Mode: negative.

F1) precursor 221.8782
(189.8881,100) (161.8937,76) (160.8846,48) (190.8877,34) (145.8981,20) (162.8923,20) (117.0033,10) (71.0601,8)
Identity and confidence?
Reads as inorganic or metal-containing ion. Confidence 0.80. Retention 22.0 min. Collision energy 21.5.

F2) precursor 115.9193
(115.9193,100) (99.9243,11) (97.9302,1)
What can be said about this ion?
Reads as inorganic or metal-containing ion. A better scan would help confirm this. Confidence 0.78. Retention 22.0 min. Collision energy 21.5.

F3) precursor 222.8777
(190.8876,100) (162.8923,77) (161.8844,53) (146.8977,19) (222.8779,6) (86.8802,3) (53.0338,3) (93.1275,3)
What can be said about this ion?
Reads as inorganic or metal-containing ion. Confidence 0.80. Retention 22.0 min. Collision energy 21.5.

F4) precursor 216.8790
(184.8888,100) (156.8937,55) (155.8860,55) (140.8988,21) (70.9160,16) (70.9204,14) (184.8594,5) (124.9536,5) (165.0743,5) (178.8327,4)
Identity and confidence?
Reads as inorganic or metal-containing ion. Confidence 0.80. Retention 22.0 min. Collision energy 21.5.

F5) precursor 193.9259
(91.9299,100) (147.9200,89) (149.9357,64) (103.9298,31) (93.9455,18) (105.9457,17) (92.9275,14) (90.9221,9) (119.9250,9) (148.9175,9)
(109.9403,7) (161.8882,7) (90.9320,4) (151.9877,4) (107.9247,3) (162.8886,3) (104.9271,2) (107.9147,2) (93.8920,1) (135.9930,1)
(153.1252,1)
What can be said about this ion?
Reads as inorganic or metal-containing ion. Confidence 0.80. Retention 22.0 min. Collision energy 21.5.

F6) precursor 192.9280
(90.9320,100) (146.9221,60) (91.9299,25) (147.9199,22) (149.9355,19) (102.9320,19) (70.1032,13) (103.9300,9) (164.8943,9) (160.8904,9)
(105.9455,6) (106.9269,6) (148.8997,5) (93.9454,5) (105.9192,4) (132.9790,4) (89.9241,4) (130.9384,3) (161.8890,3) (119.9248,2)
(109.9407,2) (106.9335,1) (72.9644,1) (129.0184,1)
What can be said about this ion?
Reads as inorganic or metal-containing ion. Confidence 0.80. Retention 22.1 min. Collision energy 21.5.

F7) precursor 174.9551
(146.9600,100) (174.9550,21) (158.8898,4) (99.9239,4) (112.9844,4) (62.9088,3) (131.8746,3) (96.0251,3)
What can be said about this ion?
Reads as inorganic or metal-containing ion. A better scan would help confirm this. Confidence 0.78. Retention 22.1 min. Collision energy 21.5.

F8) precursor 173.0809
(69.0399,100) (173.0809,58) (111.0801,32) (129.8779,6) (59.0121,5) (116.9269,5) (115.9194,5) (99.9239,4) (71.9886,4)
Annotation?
Reads as inorganic or metal-containing ion. A better scan would help confirm this. Confidence 0.78. Retention 22.1 min. Collision energy 21.5.

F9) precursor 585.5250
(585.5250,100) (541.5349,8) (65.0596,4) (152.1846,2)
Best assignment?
Best ion formula, uncertain: C39H69O3-. A better scan would help confirm this. Confidence 0.72. Retention 22.1 min. Collision energy 21.5.
Chance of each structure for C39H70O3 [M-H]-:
3,4-dihexadecyl-2-hydroxybenzoic acid, CCCCCCCCCCCCCCCCc1ccc(C(=O)O)c(O)c1CCCCCCCCCCCCCCCC, p=10%
3,5-dihexadecyl-4-hydroxybenzoic acid, CCCCCCCCCCCCCCCCc1cc(C(=O)O)cc(CCCCCCCCCCCCCCCC)c1O, p=5%
4-hydroxy-3,5-bis(2-methylpentadecan-2-yl)benzoic acid, CCCCCCCCCCCCCC(C)(C)c1cc(C(=O)O)cc(C(C)(C)CCCCCCCCCCCCC)c1O, p=3%
3,5-dihexadecyl-2-hydroxybenzoic acid, CCCCCCCCCCCCCCCCc1cc(CCCCCCCCCCCCCCCC)c(O)c(C(=O)O)c1, p=3%
not listed, p=79%
Peaks:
585.5250 = C39H69O3- precursor
541.5349 = C38H69O- loss of CO2

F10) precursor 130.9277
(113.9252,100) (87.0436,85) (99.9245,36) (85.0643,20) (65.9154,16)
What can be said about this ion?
Reads as inorganic or metal-containing ion. Confidence 0.80. The spectrum may be mixed. Retention 22.1 min. Collision energy 21.5.

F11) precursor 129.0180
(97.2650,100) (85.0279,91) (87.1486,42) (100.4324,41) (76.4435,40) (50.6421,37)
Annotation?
Reads as inorganic or metal-containing ion. A better scan would help confirm this. Confidence 0.78. The spectrum may be mixed. Retention 22.1 min. Collision energy 21.5.

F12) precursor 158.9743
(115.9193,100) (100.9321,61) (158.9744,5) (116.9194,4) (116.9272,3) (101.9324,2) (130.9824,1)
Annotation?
Reads as inorganic or metal-containing ion. Confidence 0.80. Retention 22.1 min. Collision energy 21.5.

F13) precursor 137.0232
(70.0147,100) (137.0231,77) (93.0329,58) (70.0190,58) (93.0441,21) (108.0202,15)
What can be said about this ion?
Mass differences fit CO2 to 93.0329. The spectrum may be mixed. Retention 22.1 min. Collision energy 21.5.

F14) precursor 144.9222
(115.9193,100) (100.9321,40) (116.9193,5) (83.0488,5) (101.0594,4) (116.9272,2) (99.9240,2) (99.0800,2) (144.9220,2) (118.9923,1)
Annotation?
Reads as inorganic or metal-containing ion. Confidence 0.80. Retention 22.1 min. Collision energy 21.5.

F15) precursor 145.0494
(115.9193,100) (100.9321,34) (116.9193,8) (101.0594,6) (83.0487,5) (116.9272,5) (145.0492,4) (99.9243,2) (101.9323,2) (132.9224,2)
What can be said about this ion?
Reads as inorganic or metal-containing ion. Confidence 0.80. The spectrum may be mixed. Retention 22.1 min. Collision energy 21.5.

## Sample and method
Organism: Solanum lycopersicum
MS platform: Thermo Q Exactive Plus Orbitrap
Study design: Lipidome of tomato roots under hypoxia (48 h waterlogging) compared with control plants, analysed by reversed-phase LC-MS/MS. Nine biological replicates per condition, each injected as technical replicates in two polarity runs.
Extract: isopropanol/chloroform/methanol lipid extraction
Method: C30 reversed phase, negative mode
Treatment: control (no waterlogging)
Material: roots
Strain: Moneymaker
Data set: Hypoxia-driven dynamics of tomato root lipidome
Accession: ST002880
